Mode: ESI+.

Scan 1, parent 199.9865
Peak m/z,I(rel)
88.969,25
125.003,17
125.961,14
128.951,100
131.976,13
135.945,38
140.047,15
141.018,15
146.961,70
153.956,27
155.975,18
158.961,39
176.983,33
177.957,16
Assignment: Likely inorganic or metal-containing ion. RT = 1.3 min

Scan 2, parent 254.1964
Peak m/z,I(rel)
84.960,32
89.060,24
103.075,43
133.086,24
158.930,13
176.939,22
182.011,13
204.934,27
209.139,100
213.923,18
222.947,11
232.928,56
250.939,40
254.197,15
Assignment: Tentative composition C11H28NO5+. A better scan would help confirm this. Much of the strong signal is not assigned to this ion. RT = 1.3 min

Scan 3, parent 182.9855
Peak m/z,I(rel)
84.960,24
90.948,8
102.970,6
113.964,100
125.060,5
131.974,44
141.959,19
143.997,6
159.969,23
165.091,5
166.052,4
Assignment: Likely inorganic or metal-containing ion. RT = 1.5 min

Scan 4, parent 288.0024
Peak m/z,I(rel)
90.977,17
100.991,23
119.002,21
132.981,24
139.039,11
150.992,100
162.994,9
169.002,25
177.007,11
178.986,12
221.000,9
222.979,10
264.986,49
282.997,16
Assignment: Probably not a sample metabolite as such: calcium adduct ion, CaC9H9N2O5Na+. RT = 1.5 min

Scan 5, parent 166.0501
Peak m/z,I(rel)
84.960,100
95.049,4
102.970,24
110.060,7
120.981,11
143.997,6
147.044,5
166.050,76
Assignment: Tentative composition C8H8NO3+. Possibly formed in the source. Much of the strong signal is not assigned to this ion. RT = 1.3 min

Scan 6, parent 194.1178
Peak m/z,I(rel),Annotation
107.049,4,C7H7O+ loss of C4H9NO
113.964,3,
122.060,2,C7H8NO+ loss of C4H8O
123.044,3,C7H7O2+ loss of C4H9N
135.044,55,C8H7O2+ loss of C3H9N
136.048,5,
139.063,3,
140.071,6,C7H10NO2+ loss of C4H6
145.028,4,
150.055,9,C8H8NO2+ loss of C3H8
166.050,5,
177.055,6,
178.050,13,
194.118,100,C11H16NO2+ (precursor)
Assignment: C11H16NO2+; most likely C11H15NO2 as [M+H]+. No structure assigned. RT = 1.6 min

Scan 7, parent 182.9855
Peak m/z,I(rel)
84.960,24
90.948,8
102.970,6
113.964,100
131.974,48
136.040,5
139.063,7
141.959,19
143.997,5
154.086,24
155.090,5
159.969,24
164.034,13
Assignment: Likely inorganic or metal-containing ion. RT = 1.4 min

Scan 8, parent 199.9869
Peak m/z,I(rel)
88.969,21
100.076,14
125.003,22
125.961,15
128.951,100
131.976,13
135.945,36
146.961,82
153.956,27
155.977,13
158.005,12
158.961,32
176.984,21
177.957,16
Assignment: Likely inorganic or metal-containing ion. RT = 1.6 min

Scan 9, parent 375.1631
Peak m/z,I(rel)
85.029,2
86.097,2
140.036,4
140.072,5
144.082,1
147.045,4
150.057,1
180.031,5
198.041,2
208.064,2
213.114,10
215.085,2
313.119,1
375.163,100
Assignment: Small ions: 86.097 C5H12N+, 85.029 C4H5O2+. Commonly read as 86.097 (leucine or isoleucine immonium), though other structures fit. RT = 1.5 min

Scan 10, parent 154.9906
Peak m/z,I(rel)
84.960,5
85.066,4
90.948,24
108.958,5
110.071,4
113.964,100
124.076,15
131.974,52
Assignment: Likely inorganic or metal-containing ion. RT = 1.5 min

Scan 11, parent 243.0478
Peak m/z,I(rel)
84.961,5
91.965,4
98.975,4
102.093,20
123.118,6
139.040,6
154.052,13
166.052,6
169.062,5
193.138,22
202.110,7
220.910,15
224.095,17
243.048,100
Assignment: Tentative composition C8H12NaO7+. Another ion of the same compound would help confirm this. RT = 1.4 min

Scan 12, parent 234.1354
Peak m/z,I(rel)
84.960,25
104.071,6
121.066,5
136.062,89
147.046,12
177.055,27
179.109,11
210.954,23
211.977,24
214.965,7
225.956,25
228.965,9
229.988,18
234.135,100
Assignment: Tentative composition C10H20NO5+. A better scan would help confirm this. RT = 1.5 min

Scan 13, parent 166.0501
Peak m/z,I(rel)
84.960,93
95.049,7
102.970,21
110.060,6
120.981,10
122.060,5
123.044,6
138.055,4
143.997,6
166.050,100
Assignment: Probably not a sample metabolite as such: calcium adduct ion, CaC2H12N3O3+. RT = 1.6 min

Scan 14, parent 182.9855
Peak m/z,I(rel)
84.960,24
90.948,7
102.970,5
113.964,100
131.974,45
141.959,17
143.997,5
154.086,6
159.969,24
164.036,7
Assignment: Likely inorganic or metal-containing ion. RT = 1.3 min

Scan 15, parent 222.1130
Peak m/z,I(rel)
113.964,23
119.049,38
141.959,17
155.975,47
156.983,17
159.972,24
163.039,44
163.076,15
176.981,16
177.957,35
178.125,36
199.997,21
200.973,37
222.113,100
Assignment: The ion is C12H16NO3+. RT = 1.5 min

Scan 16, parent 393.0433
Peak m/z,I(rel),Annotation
135.044,5,C8H7O2+
145.030,5,
149.023,13,C8H5O3+
150.027,7,
163.039,58,C9H7O3+
164.043,6,
185.021,14,C9H6NaO3+
231.011,100,C6H8NaO8+
232.015,8,
393.043,6,C15H14NaO11+ (precursor)
Assignment: Tentatively 2-O-Caffeoylhydroxycitric acid, O=C(O)CC(O)(C(=O)O)C(OC(=O)C=Cc1ccc(O)c(O)c1)C(=O)O (C15H14O11, [M+Na]+). RT = 1.5 min.
Ranked candidates for C15H14O11 [M+Na]+: 2-O-Caffeoylhydroxycitric acid, O=C(O)CC(O)(C(=O)O)C(OC(=O)C=Cc1ccc(O)c(O)c1)C(=O)O (59%); something else (41%)

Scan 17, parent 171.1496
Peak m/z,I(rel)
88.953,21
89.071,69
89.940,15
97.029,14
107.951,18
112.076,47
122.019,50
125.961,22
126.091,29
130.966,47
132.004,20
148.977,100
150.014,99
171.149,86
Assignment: Tentative composition C9H19N2O+. A better scan would help confirm this. Much of the strong signal is not assigned to this ion. RT = 1.5 min

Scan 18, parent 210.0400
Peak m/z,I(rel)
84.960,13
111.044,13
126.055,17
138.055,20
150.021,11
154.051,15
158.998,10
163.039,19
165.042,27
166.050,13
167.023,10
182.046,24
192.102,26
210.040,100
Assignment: The ion is C9H8NO5+. A better scan would help confirm this. RT = 1.4 min

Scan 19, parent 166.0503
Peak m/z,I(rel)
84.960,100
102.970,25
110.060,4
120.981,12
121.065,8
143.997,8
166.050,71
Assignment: Probably not a sample metabolite as such: calcium adduct ion, CaC2H12N3O3+. RT = 1.5 min

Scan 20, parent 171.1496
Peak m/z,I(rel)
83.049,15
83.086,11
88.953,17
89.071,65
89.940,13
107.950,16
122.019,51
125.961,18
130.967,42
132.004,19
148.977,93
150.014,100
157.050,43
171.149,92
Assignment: The ion is C9H19N2O+. Possibly formed in the source. Much of the strong signal is not assigned to this ion. RT = 1.5 min

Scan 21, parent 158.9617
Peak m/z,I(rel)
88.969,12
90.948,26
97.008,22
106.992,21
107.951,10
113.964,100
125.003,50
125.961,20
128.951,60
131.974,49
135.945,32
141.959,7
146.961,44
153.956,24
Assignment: Likely inorganic or metal-containing ion. RT = 1.3 min

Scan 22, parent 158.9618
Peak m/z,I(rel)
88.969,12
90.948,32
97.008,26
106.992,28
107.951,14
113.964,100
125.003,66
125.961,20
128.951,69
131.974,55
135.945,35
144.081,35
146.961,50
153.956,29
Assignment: Likely inorganic or metal-containing ion. RT = 1.5 min

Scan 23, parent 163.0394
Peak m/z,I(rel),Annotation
80.945,11,
84.960,10,
89.039,17,C7H5+ loss of C2H2O3
107.049,7,C7H7O+ loss of C2O2
116.966,32,
117.034,25,C8H5O+ loss of CH2O2
135.044,72,C8H7O2+ loss of CO
136.048,6,
139.982,67,
140.982,7,
145.029,48,C9H5O2+ loss of H2O
146.032,6,
147.044,7,
163.039,100,C9H7O3+ (precursor)
Assignment: Tentative composition C9H7O3+. RT = 1.5 min.
Ranked candidates for C9H8O4 [M+H-H2O]+: Caffeic acid, O=C(O)C=Cc1ccc(O)c(O)c1 (30%); something else (70%)

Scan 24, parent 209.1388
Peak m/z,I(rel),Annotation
89.060,59,C4H9O2+
103.075,100,C5H11O2+
104.079,7,
133.086,19,C6H13O3+ loss of C3H8O2
146.060,5,
147.101,5,C7H15O3+ loss of C2H6O2
174.055,4,
192.066,15,
209.138,8,C9H21O5+ (precursor)
Assignment: Tentatively COCCOCCOCCOCCO (C9H20O5, [M+H]+). Class: Organooxygen compounds. RT = 1.3 min.
Ranked candidates for C9H20O5 [M+H]+: COCCOCCOCCOCCO (68%); something else (32%)

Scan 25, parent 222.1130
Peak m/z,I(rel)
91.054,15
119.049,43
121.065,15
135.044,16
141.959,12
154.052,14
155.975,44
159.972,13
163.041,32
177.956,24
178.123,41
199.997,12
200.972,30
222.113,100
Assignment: The ion is C12H16NO3+. RT = 1.3 min

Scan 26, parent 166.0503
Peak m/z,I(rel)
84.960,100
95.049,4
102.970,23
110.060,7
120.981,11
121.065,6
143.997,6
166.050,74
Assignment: Probably not a sample metabolite as such: calcium adduct ion, CaC2H12N3O3+. RT = 1.4 min

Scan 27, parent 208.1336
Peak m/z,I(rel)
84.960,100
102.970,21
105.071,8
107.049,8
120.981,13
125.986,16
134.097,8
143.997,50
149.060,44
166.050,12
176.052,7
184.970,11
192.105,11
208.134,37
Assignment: Tentative composition C12H18NO2+. Much of the strong signal is not assigned to this ion. RT = 1.6 min

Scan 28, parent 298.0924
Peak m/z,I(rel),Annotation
85.029,36,C4H5O2+
97.029,11,C5H5O2+
109.028,8,C6H5O2+
120.045,19,C7H6NO+
121.066,4,
127.039,9,C6H7O3+
136.039,100,C7H6NO2+
137.043,11,
138.055,13,C7H8NO2+
178.050,24,C9H8NO3+
198.056,6,C12H8NO2+
Assignment: C13H16NO7+; most likely C13H15NO7 as [M+H]+. No structure assigned. RT = 1.3 min.
Ranked candidates for C13H15NO7 [M+H]+: O=c1oc2ccccc2n1C1OC(CO)C(O)C(O)C1O (30%); O=C1OC2C(O)C(O)C(CO)OC2N1c1ccccc1O (25%); something else (45%)

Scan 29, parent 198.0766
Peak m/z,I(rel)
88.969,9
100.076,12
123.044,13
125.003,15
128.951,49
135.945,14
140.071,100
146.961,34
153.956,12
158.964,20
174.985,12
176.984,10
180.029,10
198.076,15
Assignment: Tentative composition C9H12NO4+. A better scan would help confirm this. Much of the strong signal is not assigned to this ion. RT = 1.4 min

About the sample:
Source: Zea mays with Bacillus subtilis
Instrument: Q-Exactive
Study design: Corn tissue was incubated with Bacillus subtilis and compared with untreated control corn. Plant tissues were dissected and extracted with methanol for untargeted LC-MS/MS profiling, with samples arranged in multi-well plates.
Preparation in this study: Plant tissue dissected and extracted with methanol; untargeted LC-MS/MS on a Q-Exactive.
Material: corn plant tissue
Treatment: Bacillus subtilis inoculation
Extract: methanol
Title: Corn-Bacillus Interaction V
